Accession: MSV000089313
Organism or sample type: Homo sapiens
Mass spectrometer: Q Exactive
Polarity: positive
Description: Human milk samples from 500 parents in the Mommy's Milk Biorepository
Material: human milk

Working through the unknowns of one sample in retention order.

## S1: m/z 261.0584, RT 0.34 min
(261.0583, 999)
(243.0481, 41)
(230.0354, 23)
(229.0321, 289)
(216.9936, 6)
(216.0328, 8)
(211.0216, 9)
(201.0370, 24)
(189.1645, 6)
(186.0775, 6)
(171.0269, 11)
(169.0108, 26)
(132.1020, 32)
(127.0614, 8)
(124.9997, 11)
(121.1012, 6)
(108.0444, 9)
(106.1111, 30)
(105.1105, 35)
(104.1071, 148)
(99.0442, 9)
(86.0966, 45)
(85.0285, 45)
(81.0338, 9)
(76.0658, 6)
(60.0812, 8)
Neutral losses: H2O to 243.0481, CH4O to 229.0321. Fragments with one fitting formula: 85.0285 C4H5O2+. Commonly read as 85.0285 (the acylcarnitine marker), though other structures fit. Formula: undetermined. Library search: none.

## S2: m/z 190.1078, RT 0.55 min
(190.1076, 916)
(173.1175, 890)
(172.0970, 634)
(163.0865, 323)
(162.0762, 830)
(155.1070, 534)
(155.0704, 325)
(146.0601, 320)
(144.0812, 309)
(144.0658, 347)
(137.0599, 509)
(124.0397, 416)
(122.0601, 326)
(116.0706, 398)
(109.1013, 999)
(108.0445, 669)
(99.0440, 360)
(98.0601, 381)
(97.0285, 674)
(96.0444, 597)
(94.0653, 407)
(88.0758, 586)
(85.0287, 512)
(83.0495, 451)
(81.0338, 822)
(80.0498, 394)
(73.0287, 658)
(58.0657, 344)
Neutral losses: H2O to 172.0970, C2H4 to 162.0762, C2H6O to 144.0658, C3H9NO2 to 99.0440. Peaks explained: 162.0762 C6H12NO4+, 108.0445 C6H6NO+, 97.0285 C5H5O2+, 81.0338 C5H5O+. Composition C8H16NO4+; not identified further.

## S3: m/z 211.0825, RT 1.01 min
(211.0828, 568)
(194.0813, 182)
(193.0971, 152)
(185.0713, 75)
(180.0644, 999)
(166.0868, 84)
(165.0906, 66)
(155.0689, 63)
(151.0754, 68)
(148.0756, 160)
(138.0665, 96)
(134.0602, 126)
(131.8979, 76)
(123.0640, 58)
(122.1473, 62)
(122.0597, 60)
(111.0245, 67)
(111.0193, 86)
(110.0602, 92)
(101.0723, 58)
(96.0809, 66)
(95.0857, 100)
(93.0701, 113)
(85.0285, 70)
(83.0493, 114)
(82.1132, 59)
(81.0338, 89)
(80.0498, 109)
Ion C8H11N4O3+, likely [M+H]+ of C8H10N4O3; structure open. This scan alone may not settle the call.
Possible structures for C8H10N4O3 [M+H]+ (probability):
COn1c(=O)c2c(ncn2C)n(C)c1=O (in silico) 12%
1-methoxy-3,8-dimethyl-7H-purine-2,6-dione, COn1c(=O)c2[nH]c(C)nc2n(C)c1=O 4%
6-methoxy-1,4-dimethylpyrazolo[4,5-d]pyrimidine-5,7-dione, COn1c(=O)c2c(cnn2C)n(C)c1=O 4%
5-methoxy-1,7-dimethylpyrazolo[5,4-d]pyrimidine-4,6-dione, COn1c(=O)c2cnn(C)c2n(C)c1=O 3%
COn1cnc2c1c(=O)n(C)c(=O)n2C (in silico) 3%
not listed 74%

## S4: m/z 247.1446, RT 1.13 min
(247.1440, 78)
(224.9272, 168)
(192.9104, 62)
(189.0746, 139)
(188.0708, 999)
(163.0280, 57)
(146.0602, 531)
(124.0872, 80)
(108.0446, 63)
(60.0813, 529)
Neutral losses: C3H9N to 188.0708. Main product ions: 188.0708 C11H10NO2+, 146.0602 C9H8NO+, 108.0446 C6H6NO+, 60.0813 C3H10N+. Likely Hypaphorine, C[N+](C)(C)C(Cc1c[nH]c2ccccc12)C(=O)O (C14H19N2O2, [M]+). Class: Carboxylic acids and derivatives.
Possible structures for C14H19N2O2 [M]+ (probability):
Hypaphorine, C[N+](C)(C)C(Cc1c[nH]c2ccccc12)C(=O)O 89%
not listed 11%

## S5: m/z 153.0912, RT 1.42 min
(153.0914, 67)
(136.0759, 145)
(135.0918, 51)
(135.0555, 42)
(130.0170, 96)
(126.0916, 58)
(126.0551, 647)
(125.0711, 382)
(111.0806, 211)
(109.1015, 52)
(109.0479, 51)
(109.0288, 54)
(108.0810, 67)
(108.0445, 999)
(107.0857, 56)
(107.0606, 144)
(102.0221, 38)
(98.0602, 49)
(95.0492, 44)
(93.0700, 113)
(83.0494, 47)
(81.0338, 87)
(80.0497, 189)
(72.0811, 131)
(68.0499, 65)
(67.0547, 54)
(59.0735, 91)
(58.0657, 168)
Neutral losses: C2H2O to 111.0806, C2H4O2 to 93.0700. Assigned ions: 111.0806 C7H11O+, 93.0700 C7H9+, 81.0338 C5H5O+. Ion C9H13O2+, likely [M+H]+ of C9H12O2; structure open. Much of the strong signal is not assigned to this ion.

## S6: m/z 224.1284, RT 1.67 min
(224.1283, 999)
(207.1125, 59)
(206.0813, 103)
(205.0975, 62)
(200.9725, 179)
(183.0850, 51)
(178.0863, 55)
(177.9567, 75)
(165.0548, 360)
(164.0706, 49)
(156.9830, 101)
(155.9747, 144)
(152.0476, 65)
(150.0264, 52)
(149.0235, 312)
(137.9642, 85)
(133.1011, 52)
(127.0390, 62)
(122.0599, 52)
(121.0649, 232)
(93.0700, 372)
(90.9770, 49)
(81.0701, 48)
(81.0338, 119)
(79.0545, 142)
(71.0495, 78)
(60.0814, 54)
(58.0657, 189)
Neutral losses: C2H6O to 178.0863, C3H9N to 165.0548. Composition C12H18NO3+; not identified further. This scan alone may not settle the call.

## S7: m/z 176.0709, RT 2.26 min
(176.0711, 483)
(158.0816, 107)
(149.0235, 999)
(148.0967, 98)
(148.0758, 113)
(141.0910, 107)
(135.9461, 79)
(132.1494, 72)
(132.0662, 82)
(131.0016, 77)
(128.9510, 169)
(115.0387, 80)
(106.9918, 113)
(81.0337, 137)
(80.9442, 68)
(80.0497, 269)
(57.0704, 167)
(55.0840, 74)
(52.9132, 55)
Neutral losses: CO to 148.0758. Best ion formula, uncertain: C10H10NO2+. This scan alone may not settle the call.

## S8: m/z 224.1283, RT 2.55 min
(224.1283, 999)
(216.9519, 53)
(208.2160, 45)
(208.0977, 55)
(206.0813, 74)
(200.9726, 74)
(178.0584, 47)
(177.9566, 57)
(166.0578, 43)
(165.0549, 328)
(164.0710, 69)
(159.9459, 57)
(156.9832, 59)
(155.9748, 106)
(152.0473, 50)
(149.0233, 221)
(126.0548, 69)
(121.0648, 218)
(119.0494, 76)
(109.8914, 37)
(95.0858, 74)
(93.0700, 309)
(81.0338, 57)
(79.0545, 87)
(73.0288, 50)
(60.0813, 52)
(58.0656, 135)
Neutral losses: C3H9N to 165.0549, C5H7NO3 to 95.0858. Fragments: 165.0549 C9H9O3+, 121.0648 C8H9O+, 93.0700 C7H9+. Best ion formula, uncertain: C12H18NO3+.

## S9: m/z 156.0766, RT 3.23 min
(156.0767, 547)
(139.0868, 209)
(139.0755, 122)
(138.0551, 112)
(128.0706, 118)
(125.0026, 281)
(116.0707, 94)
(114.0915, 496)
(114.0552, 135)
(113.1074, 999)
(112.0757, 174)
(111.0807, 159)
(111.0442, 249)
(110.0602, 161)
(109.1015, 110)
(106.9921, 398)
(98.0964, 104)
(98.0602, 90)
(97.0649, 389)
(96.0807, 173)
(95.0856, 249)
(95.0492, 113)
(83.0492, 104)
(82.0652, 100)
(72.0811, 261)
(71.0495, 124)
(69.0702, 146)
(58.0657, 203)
Fragments with one fitting formula: 111.0442 C6H7O2+, 97.0649 C6H9O+, 95.0856 C7H11+, 72.0811 C4H10N+, 58.0657 C3H8N+. Formula: undetermined. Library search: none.

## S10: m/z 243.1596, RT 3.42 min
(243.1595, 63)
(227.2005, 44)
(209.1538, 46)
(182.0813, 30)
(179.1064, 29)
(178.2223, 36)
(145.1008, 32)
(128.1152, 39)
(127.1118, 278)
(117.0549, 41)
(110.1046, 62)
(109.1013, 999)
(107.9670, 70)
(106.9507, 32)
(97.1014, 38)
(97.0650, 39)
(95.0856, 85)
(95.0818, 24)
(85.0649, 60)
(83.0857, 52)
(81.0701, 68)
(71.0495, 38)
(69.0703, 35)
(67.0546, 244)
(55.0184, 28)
Main product ions: 127.1118 C8H15O+, 109.1013 C8H13+, 95.0856 C7H11+, 67.0546 C5H7+. Ion C13H23O4+, likely [M+H]+ of C13H22O4; structure open.

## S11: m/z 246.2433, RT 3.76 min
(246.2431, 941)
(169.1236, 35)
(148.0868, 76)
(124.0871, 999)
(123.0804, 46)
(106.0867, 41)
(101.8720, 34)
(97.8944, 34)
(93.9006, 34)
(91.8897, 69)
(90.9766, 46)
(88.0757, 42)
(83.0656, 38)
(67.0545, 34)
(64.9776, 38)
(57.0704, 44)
Best ion formula, uncertain: C14H32NO2+.

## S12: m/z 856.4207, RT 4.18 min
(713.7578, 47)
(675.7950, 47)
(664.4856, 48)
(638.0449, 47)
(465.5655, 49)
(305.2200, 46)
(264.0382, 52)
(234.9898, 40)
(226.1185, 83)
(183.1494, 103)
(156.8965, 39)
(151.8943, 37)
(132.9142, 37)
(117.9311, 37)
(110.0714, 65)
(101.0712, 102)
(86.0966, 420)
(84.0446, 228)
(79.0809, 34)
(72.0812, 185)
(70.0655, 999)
Fragments with one fitting formula: 101.0712 C4H9N2O+, 86.0966 C5H12N+, 84.0446 C4H6NO+, 72.0812 C4H10N+, 70.0655 C4H8N+. Commonly read as 86.0966 (leucine or isoleucine immonium), 84.0446 (glutamate or glutamine fragment), 70.0655 (proline immonium), though other structures fit. Formula: undetermined. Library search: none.

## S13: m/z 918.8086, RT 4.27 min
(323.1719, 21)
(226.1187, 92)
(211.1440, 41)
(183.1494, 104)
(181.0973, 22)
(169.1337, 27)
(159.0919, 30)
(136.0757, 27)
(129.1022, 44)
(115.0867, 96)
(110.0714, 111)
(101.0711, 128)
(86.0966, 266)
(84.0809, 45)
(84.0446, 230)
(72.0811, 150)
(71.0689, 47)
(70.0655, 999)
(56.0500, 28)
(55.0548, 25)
Fragments with one fitting formula: 101.0711 C4H9N2O+, 86.0966 C5H12N+, 84.0446 C4H6NO+, 72.0811 C4H10N+, 70.0655 C4H8N+. Commonly read as 86.0966 (leucine or isoleucine immonium), 84.0446 (glutamate or glutamine fragment), 70.0655 (proline immonium), though other structures fit. Formula: undetermined. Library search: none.

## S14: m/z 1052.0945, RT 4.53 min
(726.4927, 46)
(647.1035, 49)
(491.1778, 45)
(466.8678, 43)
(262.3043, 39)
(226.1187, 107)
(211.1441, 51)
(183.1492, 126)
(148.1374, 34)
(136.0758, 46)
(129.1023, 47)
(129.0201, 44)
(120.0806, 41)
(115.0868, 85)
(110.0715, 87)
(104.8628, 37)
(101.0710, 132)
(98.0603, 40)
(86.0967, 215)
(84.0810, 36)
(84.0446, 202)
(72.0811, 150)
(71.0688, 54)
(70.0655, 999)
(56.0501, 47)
Fragments with one fitting formula: 101.0710 C4H9N2O+, 86.0967 C5H12N+, 84.0446 C4H6NO+, 72.0811 C4H10N+, 70.0655 C4H8N+. Commonly read as 86.0967 (leucine or isoleucine immonium), 84.0446 (glutamate or glutamine fragment), 70.0655 (proline immonium), though other structures fit. Formula: undetermined. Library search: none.

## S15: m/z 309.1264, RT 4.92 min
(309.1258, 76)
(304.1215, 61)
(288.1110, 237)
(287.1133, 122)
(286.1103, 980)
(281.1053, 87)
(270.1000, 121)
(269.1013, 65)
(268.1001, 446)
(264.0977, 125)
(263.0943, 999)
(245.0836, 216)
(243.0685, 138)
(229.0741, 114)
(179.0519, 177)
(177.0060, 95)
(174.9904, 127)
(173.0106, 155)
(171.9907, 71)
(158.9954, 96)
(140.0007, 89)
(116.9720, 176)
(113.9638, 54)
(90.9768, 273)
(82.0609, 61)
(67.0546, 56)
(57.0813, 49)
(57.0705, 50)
Reads as metal adduct ion.

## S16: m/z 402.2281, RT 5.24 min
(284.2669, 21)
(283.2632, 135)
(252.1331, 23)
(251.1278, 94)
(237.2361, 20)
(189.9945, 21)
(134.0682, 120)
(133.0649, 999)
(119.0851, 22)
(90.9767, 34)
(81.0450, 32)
Ranked ion formulas (unconfirmed): C23H32NO5+ (score 0.29, explains 36%). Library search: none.

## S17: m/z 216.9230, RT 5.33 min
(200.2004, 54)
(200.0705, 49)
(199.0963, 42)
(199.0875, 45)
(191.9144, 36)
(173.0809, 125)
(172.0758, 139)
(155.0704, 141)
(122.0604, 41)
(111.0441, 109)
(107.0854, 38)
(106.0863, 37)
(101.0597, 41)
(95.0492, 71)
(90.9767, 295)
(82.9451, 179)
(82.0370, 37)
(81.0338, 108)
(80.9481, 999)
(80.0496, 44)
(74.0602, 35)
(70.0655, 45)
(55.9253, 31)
Reads as salt cluster ion (C2O2ClF3Na3+).

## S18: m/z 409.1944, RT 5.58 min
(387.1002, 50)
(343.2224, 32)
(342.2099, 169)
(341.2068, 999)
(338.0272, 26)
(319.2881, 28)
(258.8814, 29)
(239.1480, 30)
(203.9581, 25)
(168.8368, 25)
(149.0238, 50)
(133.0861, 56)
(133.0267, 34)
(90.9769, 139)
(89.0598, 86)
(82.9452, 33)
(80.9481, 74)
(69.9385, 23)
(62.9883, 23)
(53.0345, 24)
Fragments with one fitting formula: 133.0861 C6H13O3+, 89.0598 C4H9O2+. Formula: undetermined. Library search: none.

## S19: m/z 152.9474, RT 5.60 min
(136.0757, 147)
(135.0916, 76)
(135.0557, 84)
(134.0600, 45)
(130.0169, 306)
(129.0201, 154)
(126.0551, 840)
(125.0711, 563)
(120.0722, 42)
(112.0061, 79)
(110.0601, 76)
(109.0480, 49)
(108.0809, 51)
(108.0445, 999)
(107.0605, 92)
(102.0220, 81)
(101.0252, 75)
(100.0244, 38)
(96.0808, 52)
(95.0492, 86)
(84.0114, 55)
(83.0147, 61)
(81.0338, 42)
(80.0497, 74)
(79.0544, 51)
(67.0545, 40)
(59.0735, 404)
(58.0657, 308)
Formula: undetermined. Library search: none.
